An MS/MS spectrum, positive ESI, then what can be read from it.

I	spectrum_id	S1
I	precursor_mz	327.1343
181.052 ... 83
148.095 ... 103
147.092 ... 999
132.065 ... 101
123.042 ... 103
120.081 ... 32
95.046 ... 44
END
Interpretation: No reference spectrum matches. Ranked ion formulas (unconfirmed): C18H19N2O4+ (score 0.69, explains 97%). If right, neutral C18H18N2O4, [M+H]+. Under C18H19N2O4+: main product ions: 147.092 C9H11N2+, 132.065 C5H10NO3+, 123.042 C7H7O2+. Observed at 11.5 min.

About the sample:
Organism or sample type: Bacteria (unidentified marine isolate)
Instrument: micrOTOF-Q II
Study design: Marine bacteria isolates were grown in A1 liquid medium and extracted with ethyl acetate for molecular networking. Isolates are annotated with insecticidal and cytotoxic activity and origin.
Run details: method: C18 reverse phase, ESI positive, micrOTOF-Q II; medium: A1 liquid medium; extract: ethyl acetate; insecticidal activity class: C; material: bacterial culture extract
Study: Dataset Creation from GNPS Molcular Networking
